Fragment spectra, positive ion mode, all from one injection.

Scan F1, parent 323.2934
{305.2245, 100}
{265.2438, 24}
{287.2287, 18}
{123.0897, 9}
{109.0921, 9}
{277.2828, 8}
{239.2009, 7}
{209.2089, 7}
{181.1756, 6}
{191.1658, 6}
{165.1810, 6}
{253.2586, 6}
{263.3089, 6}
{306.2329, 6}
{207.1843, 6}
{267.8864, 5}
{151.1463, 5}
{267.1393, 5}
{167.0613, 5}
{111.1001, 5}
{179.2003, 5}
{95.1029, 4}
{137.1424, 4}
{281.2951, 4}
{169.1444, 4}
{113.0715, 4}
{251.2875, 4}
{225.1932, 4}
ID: Composition C21H39O2+; not identified further. A better scan would help confirm this. Some main peaks are unassigned, so the spectrum may be mixed. Retention 22.7 min.

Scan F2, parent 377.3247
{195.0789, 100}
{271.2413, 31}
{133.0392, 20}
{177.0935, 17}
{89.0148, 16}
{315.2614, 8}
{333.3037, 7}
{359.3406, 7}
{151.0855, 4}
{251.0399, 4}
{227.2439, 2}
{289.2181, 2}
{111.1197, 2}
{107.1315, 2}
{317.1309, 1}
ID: Composition C21H45O5+; not identified further. A better scan would help confirm this. Retention 23.1 min.

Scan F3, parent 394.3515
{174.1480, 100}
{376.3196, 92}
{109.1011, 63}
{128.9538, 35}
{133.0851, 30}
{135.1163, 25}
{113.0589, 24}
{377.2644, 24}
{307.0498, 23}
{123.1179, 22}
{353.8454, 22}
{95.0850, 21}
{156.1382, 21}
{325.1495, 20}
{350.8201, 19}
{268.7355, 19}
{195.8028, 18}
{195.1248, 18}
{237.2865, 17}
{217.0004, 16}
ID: Ion formula probably C21H48NO5+. Another ion of the same compound would help confirm this. Retention 23.1 min.

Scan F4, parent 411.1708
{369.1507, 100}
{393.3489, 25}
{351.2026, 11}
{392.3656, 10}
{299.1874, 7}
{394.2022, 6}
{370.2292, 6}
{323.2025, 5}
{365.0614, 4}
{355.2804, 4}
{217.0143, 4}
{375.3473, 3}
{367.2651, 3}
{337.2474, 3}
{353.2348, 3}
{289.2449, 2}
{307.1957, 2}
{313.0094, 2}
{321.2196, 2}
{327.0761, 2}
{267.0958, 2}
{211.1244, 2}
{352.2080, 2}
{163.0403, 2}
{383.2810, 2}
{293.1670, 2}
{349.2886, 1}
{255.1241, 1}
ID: Ion formula probably C24H28O4P+. A better scan would help confirm this. Some main peaks are unassigned, so the spectrum may be mixed. Retention 23.4 min.

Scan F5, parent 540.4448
{133.0855, 100}
{177.1117, 23}
{327.2006, 23} C14H31O8+
{480.8683, 10}
{421.8534, 7}
{283.1743, 6} C12H27O7+
{239.1477, 5} C10H23O6+
{201.1021, 4}
{221.1381, 4}
{324.9176, 3}
{301.0585, 3}
{322.9168, 3}
{455.8636, 2}
{149.0447, 2}
{420.8515, 2}
{108.0441, 2}
{195.1222, 1}
{419.8515, 1}
{362.8394, 1}
{302.0589, 1}
{419.0322, 1}
{131.0700, 1}
{151.0957, 1}
{478.8696, 1}
{151.0414, 1}
{303.0532, 1}
{306.9058, 1}
{138.0217, 1}
ID: Ion C28H62NO8+, likely [M+NH4]+ of C28H58O8; structure open. Retention 23.7 min.
Structure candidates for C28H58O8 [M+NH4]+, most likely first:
  CCCCCCCCCCCCCCOCCOCCOCCOCCOCCOCCOCCO: 31%
  CCCCCCCCCCCCC(C)OCCOCCOCCOCCOCCOCCOCCO (in silico): 3%
  other: 66%

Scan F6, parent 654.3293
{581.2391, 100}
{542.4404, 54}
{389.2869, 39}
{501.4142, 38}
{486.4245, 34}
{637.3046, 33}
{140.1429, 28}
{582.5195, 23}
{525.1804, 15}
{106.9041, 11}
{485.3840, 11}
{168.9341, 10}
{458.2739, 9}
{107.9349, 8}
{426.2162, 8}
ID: Ion formula probably C33H54NO8P2+. This spectrum alone may not be enough to confirm it. Retention 24.0 min.

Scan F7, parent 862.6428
{133.0856, 100} C6H13O3+
{177.1118, 24} C8H17O4+
{117.0908, 17} C6H13O2+
{97.1012, 8} C7H13+
{131.0701, 5} C6H11O3+
{111.1167, 4} C8H15+
{175.0958, 3}
{775.5250, 2}
{99.1166, 2}
{161.1165, 2}
{113.0595, 2}
{659.2900, 2}
{135.1019, 2}
{113.1326, 1}
{125.1327, 1}
{221.1379, 1}
{207.9973, 1}
ID: Ion C43H92NO15+, likely [M+NH4]+ of C43H88O15; structure open. Retention 24.1 min.
Structure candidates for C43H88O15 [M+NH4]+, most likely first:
  CCCCCCCCCCCCCCCOCCOCCOCCOCCOCCOCCOCCOCCOCCOCCOCCOCCOCCOCCO: 43%
  other: 57%

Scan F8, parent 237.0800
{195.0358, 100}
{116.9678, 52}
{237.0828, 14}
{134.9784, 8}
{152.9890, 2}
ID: Probably not a sample metabolite as such: calcium adduct ion, CaC8H21O3S+. Retention 24.5 min.

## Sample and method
Sample origin: Homo sapiens
MS platform: LTQ Orbitrap Velos
Study design: Primary human airway epithelial cells were infected with icMERS-CoV or mock-infected and collected over a time course (0 to 48 h) for lipidomics. The design allows comparison of infected versus mock cells at matched time points.
Material: primary human airway epithelial cells
Extract: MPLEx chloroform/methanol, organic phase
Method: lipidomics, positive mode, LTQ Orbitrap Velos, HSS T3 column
Time: 48 h
Treatment: mock infection
Title: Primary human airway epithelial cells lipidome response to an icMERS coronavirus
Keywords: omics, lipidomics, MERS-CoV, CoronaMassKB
